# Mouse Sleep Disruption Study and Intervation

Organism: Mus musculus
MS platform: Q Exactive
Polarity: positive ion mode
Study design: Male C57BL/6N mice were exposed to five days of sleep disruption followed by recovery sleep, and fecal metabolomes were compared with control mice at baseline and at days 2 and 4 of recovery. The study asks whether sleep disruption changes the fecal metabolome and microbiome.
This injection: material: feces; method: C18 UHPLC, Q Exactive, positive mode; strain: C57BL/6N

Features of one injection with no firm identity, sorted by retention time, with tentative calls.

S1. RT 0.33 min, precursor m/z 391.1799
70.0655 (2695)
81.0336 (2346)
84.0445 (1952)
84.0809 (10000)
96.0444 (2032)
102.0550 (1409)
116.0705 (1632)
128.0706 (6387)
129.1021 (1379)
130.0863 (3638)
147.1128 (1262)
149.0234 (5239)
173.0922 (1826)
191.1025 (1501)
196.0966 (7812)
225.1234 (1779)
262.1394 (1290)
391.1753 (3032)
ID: Precursor loses C5H7NO3 to 262.1394. Small ions: 147.1128 C6H15N2O2+, 116.0705 C5H10NO2+, 102.0550 C4H8NO2+, 84.0809 C5H10N+, 84.0445 C4H6NO+, 70.0655 C4H8N+. Formula candidates: C17H32N2O4PS+ 0.20; C15H27N4O8+ 0.17. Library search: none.

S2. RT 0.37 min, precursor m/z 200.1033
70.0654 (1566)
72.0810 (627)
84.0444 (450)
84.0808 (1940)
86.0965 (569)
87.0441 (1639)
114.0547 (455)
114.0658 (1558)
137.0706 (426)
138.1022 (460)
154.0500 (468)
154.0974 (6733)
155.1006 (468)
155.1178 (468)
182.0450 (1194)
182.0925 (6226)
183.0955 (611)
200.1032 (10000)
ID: Likely formula C8H13N3O3 ([M+H]+, ion C8H14N3O3+).
Assigned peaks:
  m/z 70.0654 C4H8N+
  m/z 72.0810 C4H10N+
  m/z 84.0444 C4H6NO+
  m/z 84.0808 C5H10N+
  m/z 86.0965 C5H12N+
  m/z 87.0441 C4H7O2+
  m/z 114.0547 C5H8NO2+ (loss of C3H6N2O)
  m/z 114.0658 C4H8N3O+ (loss of C4H6O2)
  m/z 137.0706 C7H9N2O+ (loss of CH5NO2)
  m/z 138.1022 C7H12N3+ (loss of CH2O3)
  m/z 154.0500 C7H8NO3+ (loss of CH6N2)
  m/z 154.0974 C7H12N3O+ (loss of CH2O2)
  m/z 182.0925 C8H12N3O2+ (loss of H2O)
  m/z 200.1032 precursor

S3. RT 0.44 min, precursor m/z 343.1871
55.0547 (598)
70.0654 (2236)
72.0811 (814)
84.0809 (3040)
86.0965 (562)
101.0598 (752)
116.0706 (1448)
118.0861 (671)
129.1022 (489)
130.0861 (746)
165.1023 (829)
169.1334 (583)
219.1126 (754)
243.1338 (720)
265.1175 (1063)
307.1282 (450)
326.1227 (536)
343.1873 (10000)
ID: Small ions: 118.0861 C5H12NO2+, 116.0706 C5H10NO2+, 86.0965 C5H12N+, 84.0809 C5H10N+, 72.0811 C4H10N+, 70.0654 C4H8N+, 55.0547 C4H7+. No confident formula. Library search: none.

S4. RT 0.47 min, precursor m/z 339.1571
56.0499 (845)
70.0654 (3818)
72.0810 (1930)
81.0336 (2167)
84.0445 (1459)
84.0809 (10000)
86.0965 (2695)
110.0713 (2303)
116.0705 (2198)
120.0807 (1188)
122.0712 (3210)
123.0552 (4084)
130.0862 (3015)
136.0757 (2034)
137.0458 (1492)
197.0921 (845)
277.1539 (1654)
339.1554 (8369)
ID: Small ions: 120.0807 C8H10N+, 116.0705 C5H10NO2+, 86.0965 C5H12N+, 84.0809 C5H10N+, 84.0445 C4H6NO+, 72.0810 C4H10N+, 70.0654 C4H8N+, 56.0499 C3H6N+. No confident formula. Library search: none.

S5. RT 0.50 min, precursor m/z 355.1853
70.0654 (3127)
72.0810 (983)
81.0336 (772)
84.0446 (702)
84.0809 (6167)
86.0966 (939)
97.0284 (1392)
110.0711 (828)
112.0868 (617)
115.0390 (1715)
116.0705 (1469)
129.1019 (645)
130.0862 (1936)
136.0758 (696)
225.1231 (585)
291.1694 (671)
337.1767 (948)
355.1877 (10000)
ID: Precursor loses H2O to 337.1767, CH2O2 + H2O to 291.1694. Formula candidates: C17H27N2O6+ 0.89. The first would be C17H26N2O6 as [M+H]+. Under C17H27N2O6+: peaks explained: 337.1767 C17H25N2O5+, 291.1694 C16H23N2O3+, 225.1231 C11H17N2O3+, 136.0758 C8H10NO+, 129.1019 C6H13N2O+, 116.0705 C5H10NO2+, 115.0390 C5H7O3+, 97.0284 C5H5O2+, 86.0966 C5H12N+, 84.0809 C5H10N+, 84.0446 C4H6NO+, 81.0336 C5H5O+, 72.0810 C4H10N+, 70.0654 C4H8N+. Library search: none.

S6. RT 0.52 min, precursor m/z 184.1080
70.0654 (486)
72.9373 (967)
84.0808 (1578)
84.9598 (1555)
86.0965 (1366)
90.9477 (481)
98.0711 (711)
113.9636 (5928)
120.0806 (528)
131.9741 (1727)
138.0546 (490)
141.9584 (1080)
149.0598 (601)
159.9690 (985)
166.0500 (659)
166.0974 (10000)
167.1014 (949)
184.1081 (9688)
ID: Best ion formula, uncertain: C8H14N3O2+.
Assigned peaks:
  m/z 70.0654 C4H8N+
  m/z 84.0808 C5H10N+
  m/z 86.0965 C5H12N+ (loss of C3H2N2O2)
  m/z 98.0711 C4H8N3+ (loss of C4H6O2)
  m/z 138.0546 C7H8NO2+ (loss of CH6N2)
  m/z 166.0974 C8H12N3O+ (loss of H2O)
  m/z 184.1081 precursor

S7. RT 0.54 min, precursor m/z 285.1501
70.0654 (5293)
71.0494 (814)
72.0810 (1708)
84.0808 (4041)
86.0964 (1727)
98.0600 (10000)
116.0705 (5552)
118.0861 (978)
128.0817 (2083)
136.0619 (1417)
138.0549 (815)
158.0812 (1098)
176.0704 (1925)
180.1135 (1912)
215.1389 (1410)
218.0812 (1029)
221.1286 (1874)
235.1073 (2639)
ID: Small ions: 84.0808 C5H10N+, 72.0810 C4H10N+, 71.0494 C4H7O+, 70.0654 C4H8N+. No confident formula. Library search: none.

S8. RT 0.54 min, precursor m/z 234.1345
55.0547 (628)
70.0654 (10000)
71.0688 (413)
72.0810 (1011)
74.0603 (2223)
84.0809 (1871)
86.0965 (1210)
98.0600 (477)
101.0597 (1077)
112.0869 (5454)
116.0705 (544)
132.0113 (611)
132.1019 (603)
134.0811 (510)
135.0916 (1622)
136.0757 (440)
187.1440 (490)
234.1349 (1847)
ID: Best ion formula, uncertain: C10H20NO5+. This scan alone may not settle the call.
Assigned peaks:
  m/z 55.0547 C4H7+
  m/z 70.0654 C4H8N+
  m/z 72.0810 C4H10N+
  m/z 74.0603 C3H8NO+
  m/z 84.0809 C5H10N+
  m/z 86.0965 C5H12N+
  m/z 98.0600 C5H8NO+
  m/z 101.0597 C5H9O2+
  m/z 116.0705 C5H10NO2+
  m/z 132.1019 C6H14NO2+
  m/z 134.0811 C5H12NO3+
  m/z 136.0757 C8H10NO+ (loss of C2H10O4)
  m/z 234.1349 precursor

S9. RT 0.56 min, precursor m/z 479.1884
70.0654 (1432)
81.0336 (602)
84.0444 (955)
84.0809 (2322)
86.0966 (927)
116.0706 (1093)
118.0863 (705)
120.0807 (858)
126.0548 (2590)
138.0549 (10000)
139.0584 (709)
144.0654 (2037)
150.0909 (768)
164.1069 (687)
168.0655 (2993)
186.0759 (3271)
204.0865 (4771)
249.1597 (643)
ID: [M+H-H2O]+ of C19H32N2O13; probably (NAG)(NAM)-None, CC(=O)NC1C(OC2C(CO)OC(O)C(NC(C)=O)C2OC(C)C(=O)O)OC(CO)C(O)C1O or a near isomer. Likely class: Organooxygen compounds.
Assigned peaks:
  m/z 70.0654 C4H8N+
  m/z 81.0336 C5H5O+
  m/z 84.0444 C4H6NO+
  m/z 84.0809 C5H10N+
  m/z 86.0966 C5H12N+
  m/z 116.0706 C5H10NO2+
  m/z 118.0863 C5H12NO2+
  m/z 120.0807 C8H10N+
  m/z 126.0548 C6H8NO2+
  m/z 138.0549 C7H8NO2+
  m/z 144.0654 C6H10NO3+
  m/z 150.0909 C9H12NO+
  m/z 164.1069 C10H14NO+
  m/z 168.0655 C8H10NO3+
  m/z 186.0759 C8H12NO4+
  m/z 204.0865 C8H14NO5+
  m/z 249.1597 C14H21N2O2+
Possible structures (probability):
  (NAG)(NAM)-None, CC(=O)NC1C(OC2C(CO)OC(O)C(NC(C)=O)C2OC(C)C(=O)O)OC(CO)C(O)C1O as [M+H-H2O]+, p=0.46
  (NAG)(anNAM)-None, CC(=O)NC1C(OC2C3COC(O3)C(NC(C)=O)C2OC(C)C(=O)O)OC(CO)C(O)C1O as [M+H]+, p=0.07
  beta-MurNAc-(1->4)-GlcpNAc, CC(=O)NC1C(O)OC(CO)C(OC2OC(CO)C(O)C(OC(C)C(=O)O)C2NC(C)=O)C1O as [M+H-H2O]+, p=0.07
  CC(=O)NC1C(OC(=O)C(C)OC2C(O)C(CO)OC(O)C2NC(C)=O)OC(CO)C(O)C1O as [M+H-H2O]+, p=0.03
  not listed, p=0.37

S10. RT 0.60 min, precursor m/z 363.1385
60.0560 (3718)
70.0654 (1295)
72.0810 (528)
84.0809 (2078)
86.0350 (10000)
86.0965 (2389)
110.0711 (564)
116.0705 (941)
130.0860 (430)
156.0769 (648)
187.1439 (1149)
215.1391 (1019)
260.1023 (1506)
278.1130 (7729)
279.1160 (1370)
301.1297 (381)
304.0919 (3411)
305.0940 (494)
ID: Small ions: 116.0705 C5H10NO2+, 86.0965 C5H12N+, 84.0809 C5H10N+, 72.0810 C4H10N+, 70.0654 C4H8N+. No confident formula. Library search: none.

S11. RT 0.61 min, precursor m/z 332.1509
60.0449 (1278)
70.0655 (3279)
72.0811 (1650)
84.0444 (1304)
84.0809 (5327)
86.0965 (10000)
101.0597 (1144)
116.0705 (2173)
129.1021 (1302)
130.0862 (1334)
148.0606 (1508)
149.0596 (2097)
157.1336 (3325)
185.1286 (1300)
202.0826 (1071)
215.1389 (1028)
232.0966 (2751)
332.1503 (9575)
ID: Best ion formula, uncertain: C18H22NO5+. This scan alone may not settle the call.
Assigned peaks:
  m/z 60.0449 C2H6NO+
  m/z 70.0655 C4H8N+
  m/z 72.0811 C4H10N+
  m/z 84.0444 C4H6NO+
  m/z 84.0809 C5H10N+
  m/z 86.0965 C5H12N+
  m/z 101.0597 C5H9O2+
  m/z 116.0705 C5H10NO2+
  m/z 148.0606 C5H10NO4+
  m/z 149.0596 C9H9O2+
  m/z 232.0966 C13H14NO3+
  m/z 332.1503 precursor

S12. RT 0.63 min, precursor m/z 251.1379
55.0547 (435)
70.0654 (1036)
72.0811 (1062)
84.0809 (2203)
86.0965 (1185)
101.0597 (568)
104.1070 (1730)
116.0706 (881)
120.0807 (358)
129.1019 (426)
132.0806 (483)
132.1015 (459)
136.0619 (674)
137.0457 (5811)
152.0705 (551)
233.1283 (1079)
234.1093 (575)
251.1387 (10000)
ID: Best ion formula, uncertain: C13H19N2O3+.
Assigned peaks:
  m/z 55.0547 C4H7+
  m/z 70.0654 C4H8N+
  m/z 72.0811 C4H10N+
  m/z 84.0809 C5H10N+
  m/z 86.0965 C5H12N+
  m/z 101.0597 C5H9O2+
  m/z 104.1070 C5H14NO+
  m/z 116.0706 C5H10NO2+
  m/z 120.0807 C8H10N+
  m/z 129.1019 C6H13N2O+
  m/z 132.0806 C9H10N+
  m/z 132.1015 C6H14NO2+
  m/z 152.0705 C8H10NO2+ (loss of C5H9NO)
  m/z 233.1283 C13H17N2O2+ (loss of H2O)
  m/z 251.1387 precursor

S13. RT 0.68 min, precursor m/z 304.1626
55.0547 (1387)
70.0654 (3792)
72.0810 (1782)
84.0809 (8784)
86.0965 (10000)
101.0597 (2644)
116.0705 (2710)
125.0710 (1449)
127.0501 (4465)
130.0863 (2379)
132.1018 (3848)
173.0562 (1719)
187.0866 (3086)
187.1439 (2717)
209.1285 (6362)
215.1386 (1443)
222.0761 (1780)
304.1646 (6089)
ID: Small ions: 127.0501 C5H7N2O2+, 116.0705 C5H10NO2+, 86.0965 C5H12N+, 84.0809 C5H10N+, 72.0810 C4H10N+, 70.0654 C4H8N+, 55.0547 C4H7+. No confident formula. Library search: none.

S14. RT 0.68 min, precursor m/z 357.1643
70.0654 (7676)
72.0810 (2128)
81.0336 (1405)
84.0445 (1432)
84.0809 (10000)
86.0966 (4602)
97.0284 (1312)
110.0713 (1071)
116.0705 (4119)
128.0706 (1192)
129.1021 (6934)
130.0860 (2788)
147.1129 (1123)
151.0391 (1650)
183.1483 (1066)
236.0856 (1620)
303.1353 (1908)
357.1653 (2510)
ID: Small ions: 147.1129 C6H15N2O2+, 116.0705 C5H10NO2+, 86.0966 C5H12N+, 84.0809 C5H10N+, 84.0445 C4H6NO+, 72.0810 C4H10N+, 70.0654 C4H8N+. Formula candidates: C16H25N2O7+ 0.26. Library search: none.

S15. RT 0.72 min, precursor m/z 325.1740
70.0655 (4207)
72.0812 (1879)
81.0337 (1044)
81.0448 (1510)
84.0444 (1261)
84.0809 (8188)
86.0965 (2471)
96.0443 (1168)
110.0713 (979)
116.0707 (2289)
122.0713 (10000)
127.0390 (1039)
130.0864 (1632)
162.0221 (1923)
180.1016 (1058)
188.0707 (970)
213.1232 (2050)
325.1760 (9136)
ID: Small ions: 116.0707 C5H10NO2+, 86.0965 C5H12N+, 84.0809 C5H10N+, 84.0444 C4H6NO+, 81.0448 C4H5N2+, 81.0337 C5H5O+, 72.0812 C4H10N+, 70.0655 C4H8N+. No confident formula. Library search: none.

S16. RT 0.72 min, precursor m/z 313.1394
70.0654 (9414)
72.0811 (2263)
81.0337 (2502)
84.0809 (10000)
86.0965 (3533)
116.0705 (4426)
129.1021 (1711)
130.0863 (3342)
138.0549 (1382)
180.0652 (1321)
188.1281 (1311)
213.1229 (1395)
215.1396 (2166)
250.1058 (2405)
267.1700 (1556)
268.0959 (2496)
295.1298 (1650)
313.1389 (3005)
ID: Best ion formula, uncertain: C14H21N2O6+.
Assigned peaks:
  m/z 70.0654 C4H8N+
  m/z 72.0811 C4H10N+
  m/z 81.0337 C5H5O+
  m/z 84.0809 C5H10N+
  m/z 86.0965 C5H12N+
  m/z 116.0705 C5H10NO2+
  m/z 129.1021 C6H13N2O+
  m/z 138.0549 C7H8NO2+
  m/z 180.0652 C9H10NO3+
  m/z 188.1281 C9H18NO3+
  m/z 213.1229 C10H17N2O3+
  m/z 215.1396 C10H19N2O3+ (loss of C4H2O3)
  m/z 250.1058 C13H16NO4+ (loss of CH5NO2)
  m/z 295.1298 C14H19N2O5+ (loss of H2O)
  m/z 313.1389 precursor

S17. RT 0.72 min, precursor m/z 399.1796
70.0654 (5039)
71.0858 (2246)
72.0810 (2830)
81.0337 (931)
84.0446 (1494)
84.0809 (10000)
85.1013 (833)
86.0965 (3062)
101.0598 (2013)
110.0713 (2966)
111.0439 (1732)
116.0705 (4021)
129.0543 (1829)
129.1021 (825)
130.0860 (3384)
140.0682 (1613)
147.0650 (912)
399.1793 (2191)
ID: Small ions: 116.0705 C5H10NO2+, 86.0965 C5H12N+, 85.1013 C6H13+, 84.0809 C5H10N+, 84.0446 C4H6NO+, 81.0337 C5H5O+, 72.0810 C4H10N+, 71.0858 C5H11+, 70.0654 C4H8N+. No confident formula. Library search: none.

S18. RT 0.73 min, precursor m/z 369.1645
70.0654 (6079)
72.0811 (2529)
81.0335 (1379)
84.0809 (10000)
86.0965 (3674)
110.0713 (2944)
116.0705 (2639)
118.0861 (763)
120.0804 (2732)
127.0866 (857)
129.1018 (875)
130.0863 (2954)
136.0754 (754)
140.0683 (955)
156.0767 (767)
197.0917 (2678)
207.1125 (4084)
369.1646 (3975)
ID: Best ion formula, uncertain: C17H25N2O7+. This ion alone may not settle the call.
Assigned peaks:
  m/z 70.0654 C4H8N+
  m/z 72.0811 C4H10N+
  m/z 81.0335 C5H5O+
  m/z 84.0809 C5H10N+
  m/z 86.0965 C5H12N+
  m/z 116.0705 C5H10NO2+
  m/z 118.0861 C5H12NO2+
  m/z 120.0804 C8H10N+
  m/z 127.0866 C6H11N2O+
  m/z 129.1018 C6H13N2O+
  m/z 136.0754 C8H10NO+
  m/z 197.0917 C9H13N2O3+
  m/z 207.1125 C11H15N2O2+
  m/z 369.1646 precursor

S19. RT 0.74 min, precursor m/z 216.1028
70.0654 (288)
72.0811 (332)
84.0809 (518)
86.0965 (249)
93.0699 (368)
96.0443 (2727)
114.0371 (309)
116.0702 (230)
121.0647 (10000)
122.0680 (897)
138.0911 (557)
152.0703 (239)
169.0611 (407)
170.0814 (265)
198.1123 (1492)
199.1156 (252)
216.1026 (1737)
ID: Best ion formula, uncertain: C13H14NO2+.
Assigned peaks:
  m/z 84.0809 C5H10N+
  m/z 96.0443 C5H6NO+
  m/z 121.0647 C8H9O+ (loss of C5H5NO)
  m/z 216.1026 precursor

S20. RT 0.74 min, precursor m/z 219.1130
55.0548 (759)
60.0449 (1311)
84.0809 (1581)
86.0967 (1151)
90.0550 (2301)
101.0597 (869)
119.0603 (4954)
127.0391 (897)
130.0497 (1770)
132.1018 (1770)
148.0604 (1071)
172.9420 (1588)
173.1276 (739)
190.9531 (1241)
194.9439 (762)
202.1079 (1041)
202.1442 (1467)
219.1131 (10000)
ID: Best ion formula, uncertain: C12H15N2O2+. Possibly formed in the source.

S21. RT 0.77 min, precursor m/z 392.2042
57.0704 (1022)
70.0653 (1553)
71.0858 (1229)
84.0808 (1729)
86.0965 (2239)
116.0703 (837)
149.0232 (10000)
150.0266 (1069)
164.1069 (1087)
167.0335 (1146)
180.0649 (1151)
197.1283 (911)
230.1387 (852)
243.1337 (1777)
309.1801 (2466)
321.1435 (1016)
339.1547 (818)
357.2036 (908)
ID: Small ions: 116.0703 C5H10NO2+, 86.0965 C5H12N+, 84.0808 C5H10N+, 71.0858 C5H11+, 70.0653 C4H8N+, 57.0704 C4H9+. No confident formula. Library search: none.

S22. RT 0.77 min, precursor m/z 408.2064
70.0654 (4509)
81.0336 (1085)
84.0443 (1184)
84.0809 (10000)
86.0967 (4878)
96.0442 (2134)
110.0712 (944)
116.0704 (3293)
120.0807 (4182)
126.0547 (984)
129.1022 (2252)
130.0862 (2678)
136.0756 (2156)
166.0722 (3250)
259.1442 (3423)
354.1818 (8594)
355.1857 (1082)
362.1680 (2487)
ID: Small ions: 120.0807 C8H10N+, 116.0704 C5H10NO2+, 86.0967 C5H12N+, 84.0809 C5H10N+, 84.0443 C4H6NO+, 70.0654 C4H8N+. No confident formula. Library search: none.

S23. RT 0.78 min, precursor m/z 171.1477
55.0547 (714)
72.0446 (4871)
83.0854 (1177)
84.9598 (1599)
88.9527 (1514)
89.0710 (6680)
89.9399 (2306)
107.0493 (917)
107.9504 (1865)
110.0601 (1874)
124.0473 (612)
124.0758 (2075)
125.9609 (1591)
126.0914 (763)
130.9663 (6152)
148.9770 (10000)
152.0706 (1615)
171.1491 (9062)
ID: Best ion formula, uncertain: C9H19N2O+. Much of the strong signal is not assigned to this ion.

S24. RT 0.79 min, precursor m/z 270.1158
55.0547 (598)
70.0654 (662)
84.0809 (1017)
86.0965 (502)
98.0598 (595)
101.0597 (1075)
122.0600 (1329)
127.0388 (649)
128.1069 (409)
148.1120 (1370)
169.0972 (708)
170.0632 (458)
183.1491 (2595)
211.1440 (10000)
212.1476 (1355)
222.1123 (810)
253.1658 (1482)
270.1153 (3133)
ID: Small ions: 148.1120 C10H14N+, 86.0965 C5H12N+, 84.0809 C5H10N+, 70.0654 C4H8N+, 55.0547 C4H7+. No confident formula. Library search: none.

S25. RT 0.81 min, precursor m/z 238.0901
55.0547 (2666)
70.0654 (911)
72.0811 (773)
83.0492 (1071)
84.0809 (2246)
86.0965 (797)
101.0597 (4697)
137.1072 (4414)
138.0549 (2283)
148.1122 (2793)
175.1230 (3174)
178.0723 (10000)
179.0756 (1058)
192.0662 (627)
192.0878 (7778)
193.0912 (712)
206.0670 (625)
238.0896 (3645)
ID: Small ions: 148.1122 C10H14N+, 86.0965 C5H12N+, 84.0809 C5H10N+, 72.0811 C4H10N+, 70.0654 C4H8N+, 55.0547 C4H7+. No confident formula. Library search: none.
